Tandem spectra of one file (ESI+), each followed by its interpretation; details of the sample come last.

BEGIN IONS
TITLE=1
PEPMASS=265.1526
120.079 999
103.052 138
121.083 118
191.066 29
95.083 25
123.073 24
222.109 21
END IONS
[M+H]+ of C14H20N2O3; probably Phenylalanylvaline, CC(C)C(NC(=O)C(N)Cc1ccccc1)C(=O)O or a near isomer. This scan alone may not settle the call. Retention time: 1.7 min.
Chance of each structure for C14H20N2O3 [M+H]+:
Phenylalanylvaline, CC(C)C(NC(=O)C(N)Cc1ccccc1)C(=O)O: 73%
something else: 27%

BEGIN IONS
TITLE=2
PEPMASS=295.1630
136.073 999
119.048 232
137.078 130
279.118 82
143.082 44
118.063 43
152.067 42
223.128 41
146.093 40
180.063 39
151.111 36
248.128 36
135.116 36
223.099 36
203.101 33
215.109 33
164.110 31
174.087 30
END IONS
Likely formula C15H22N2O4 ([M+H]+, ion C15H23N2O4+). This scan alone may not settle the call. Retention time: 2.1 min.
Peaks:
m/z 143.082 C6H11N2O2+ (loss of C9H12O2)

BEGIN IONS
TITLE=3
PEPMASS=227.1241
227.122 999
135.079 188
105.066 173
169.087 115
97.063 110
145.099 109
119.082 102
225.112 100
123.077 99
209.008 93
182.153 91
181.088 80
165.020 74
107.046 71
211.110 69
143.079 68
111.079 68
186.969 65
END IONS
Low-mass fragments fit 105.066 C3H9N2O2+. No confident formula. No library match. Retention time: 2.2 min.

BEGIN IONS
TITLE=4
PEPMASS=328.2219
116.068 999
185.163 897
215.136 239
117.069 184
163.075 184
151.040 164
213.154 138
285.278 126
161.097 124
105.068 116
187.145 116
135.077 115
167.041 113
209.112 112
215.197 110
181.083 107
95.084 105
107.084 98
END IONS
Likely formula C16H29N3O4 ([M+H]+, ion C16H30N3O4+). Retention time: 2.2 min.

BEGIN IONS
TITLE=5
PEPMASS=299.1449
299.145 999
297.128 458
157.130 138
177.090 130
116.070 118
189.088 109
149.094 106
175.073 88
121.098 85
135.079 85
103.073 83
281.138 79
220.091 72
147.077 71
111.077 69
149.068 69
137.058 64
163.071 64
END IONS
Best ion formula, uncertain: C13H24NaO6+. This scan alone may not settle the call. Retention time: 2.2 min.

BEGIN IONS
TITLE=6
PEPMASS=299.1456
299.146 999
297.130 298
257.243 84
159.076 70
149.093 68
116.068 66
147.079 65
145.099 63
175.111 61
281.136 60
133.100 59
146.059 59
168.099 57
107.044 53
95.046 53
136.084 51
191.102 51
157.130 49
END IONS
Best ion formula, uncertain: C13H24NaO6+. This scan alone may not settle the call. Retention time: 2.2 min.

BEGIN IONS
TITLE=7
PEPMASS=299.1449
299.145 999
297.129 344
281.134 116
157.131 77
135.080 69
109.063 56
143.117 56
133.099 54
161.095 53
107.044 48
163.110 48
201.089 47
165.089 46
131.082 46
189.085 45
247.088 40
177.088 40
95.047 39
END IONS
Best ion formula, uncertain: C13H24NaO6+. This scan alone may not settle the call. Retention time: 2.3 min.

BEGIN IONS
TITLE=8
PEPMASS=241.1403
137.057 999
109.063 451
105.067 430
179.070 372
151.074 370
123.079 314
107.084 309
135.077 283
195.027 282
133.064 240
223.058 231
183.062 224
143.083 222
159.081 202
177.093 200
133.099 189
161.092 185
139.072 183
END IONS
Tentatively the lipid MG 8:0 (C11H22O4, [M+Na]+). Retention time: 2.3 min.

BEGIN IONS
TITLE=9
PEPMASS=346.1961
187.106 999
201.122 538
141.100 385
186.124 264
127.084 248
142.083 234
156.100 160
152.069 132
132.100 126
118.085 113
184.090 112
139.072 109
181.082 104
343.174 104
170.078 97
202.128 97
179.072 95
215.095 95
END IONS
Low-mass fragments fit 118.085 C5H12NO2+. No confident formula. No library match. Retention time: 2.4 min.

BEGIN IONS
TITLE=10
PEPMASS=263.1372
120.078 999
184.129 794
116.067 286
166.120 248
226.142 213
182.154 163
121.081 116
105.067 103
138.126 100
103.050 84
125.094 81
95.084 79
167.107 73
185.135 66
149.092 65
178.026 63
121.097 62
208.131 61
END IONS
Best ion formula, uncertain: C14H19N2O3+. This scan alone may not settle the call. Some main peaks are unassigned, so the spectrum may be mixed. Retention time: 2.4 min.

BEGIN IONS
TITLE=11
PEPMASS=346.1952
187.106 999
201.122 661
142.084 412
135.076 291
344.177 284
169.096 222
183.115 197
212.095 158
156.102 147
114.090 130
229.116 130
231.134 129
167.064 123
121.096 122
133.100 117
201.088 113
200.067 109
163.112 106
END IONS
Low-mass fragments fit 163.112 C11H15O+. No confident formula. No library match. Retention time: 2.4 min.

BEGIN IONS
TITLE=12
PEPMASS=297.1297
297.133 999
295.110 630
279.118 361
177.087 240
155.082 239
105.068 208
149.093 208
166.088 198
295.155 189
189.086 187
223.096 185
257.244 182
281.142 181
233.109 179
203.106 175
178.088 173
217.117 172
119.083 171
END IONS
Precursor loses H2O to 279.118. No confident formula. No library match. Retention time: 2.5 min.

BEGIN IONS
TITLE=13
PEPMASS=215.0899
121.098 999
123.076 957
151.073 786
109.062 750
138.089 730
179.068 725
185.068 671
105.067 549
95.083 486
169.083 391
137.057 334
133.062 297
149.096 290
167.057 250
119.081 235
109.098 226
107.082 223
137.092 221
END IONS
Best ion formula, uncertain: C10H15O5+. Some main peaks are unassigned, so the spectrum may be mixed. Retention time: 2.5 min.

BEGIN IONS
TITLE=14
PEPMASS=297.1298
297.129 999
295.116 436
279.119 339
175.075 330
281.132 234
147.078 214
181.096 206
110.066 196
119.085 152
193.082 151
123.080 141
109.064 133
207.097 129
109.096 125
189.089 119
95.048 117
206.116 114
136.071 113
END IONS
Best ion formula, uncertain: C13H22NaO6+. This scan alone may not settle the call. Retention time: 2.5 min.

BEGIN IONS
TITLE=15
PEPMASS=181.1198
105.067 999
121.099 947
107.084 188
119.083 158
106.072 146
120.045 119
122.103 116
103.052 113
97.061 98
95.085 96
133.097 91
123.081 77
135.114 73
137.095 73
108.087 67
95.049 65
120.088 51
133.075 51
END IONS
Low-mass fragments fit 123.081 C8H11O+, 95.085 C7H11+. No confident formula. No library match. Retention time: 2.5 min.

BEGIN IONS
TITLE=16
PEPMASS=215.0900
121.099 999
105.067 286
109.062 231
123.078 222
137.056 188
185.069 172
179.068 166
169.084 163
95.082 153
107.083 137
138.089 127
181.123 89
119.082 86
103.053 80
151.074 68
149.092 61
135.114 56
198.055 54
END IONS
Best ion formula, uncertain: C10H15O5+. Some main peaks are unassigned, so the spectrum may be mixed. Retention time: 2.5 min.

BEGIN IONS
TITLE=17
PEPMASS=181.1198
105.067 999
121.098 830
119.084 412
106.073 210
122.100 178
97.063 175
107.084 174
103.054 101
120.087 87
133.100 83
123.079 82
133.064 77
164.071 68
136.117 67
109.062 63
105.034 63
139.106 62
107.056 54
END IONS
No confident formula. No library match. Retention time: 2.5 min.

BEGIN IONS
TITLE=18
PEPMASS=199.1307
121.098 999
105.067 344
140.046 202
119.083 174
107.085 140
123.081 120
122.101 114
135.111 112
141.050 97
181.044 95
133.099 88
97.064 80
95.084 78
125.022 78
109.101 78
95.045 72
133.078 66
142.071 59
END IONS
Low-mass fragments fit 123.081 C8H11O+, 107.085 C8H11+. No confident formula. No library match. Retention time: 2.5 min.

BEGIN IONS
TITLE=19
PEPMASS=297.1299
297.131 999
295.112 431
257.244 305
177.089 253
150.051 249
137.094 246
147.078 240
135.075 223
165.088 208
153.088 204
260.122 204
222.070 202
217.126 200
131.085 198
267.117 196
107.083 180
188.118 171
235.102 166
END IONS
Best ion formula, uncertain: C13H22NaO6+. This scan alone may not settle the call. Retention time: 2.5 min.

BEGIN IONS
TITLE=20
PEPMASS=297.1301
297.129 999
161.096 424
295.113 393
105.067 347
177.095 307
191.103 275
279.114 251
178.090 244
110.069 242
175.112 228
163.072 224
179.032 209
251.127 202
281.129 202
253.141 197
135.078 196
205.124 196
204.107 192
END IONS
Best ion formula, uncertain: C13H22NaO6+. Retention time: 2.6 min.

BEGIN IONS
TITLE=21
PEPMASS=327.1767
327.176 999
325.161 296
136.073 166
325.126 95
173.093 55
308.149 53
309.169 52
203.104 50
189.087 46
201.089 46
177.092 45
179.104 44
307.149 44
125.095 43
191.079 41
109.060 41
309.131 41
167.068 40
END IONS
No confident formula. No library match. Retention time: 2.6 min.

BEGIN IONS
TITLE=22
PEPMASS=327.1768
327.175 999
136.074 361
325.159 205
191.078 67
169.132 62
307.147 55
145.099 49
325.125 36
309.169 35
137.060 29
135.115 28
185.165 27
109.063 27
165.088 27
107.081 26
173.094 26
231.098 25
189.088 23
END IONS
Low-mass fragments fit 107.081 C3H11N2O2+. No confident formula. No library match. Retention time: 2.6 min.

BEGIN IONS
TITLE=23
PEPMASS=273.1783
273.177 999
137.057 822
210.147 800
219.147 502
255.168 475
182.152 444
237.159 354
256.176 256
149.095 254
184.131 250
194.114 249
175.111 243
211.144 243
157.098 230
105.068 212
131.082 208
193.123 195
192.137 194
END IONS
Precursor loses H2O to 255.168, 2 H2O to 237.159, 3 H2O to 219.147. No confident formula. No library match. Retention time: 2.6 min.

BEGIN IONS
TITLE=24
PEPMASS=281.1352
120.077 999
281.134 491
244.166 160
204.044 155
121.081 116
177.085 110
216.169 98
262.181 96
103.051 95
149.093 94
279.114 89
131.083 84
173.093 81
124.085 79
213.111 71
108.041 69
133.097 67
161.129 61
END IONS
Likely formula C13H22O5 ([M+Na]+, ion C13H22NaO5+). This ion alone may not settle the call. Retention time: 2.6 min.
Peaks:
m/z 281.134 C13H22NaO5+ (precursor)
m/z 213.111 C11H17O4+ (loss of C2H5NaO)
m/z 173.093 C10H14NaO+ (loss of C3H8O4)
m/z 149.093 C8H14NaO+ (loss of C5H8O4)

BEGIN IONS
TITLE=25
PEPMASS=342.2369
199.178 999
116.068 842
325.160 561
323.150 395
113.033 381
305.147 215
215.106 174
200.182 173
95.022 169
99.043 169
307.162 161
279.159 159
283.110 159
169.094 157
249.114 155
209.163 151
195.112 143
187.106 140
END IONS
Best ion formula, uncertain: C17H32N3O4+. This scan alone may not settle the call. Retention time: 2.6 min.

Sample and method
Organism: Atta texana
MS platform: maXis
Sample: extract: dichloromethane-methanol (2:1); setting: fungus garden layer A; material: fungus garden; method: C18 reversed phase LC, maXis Q-TOF, ESI positive
Data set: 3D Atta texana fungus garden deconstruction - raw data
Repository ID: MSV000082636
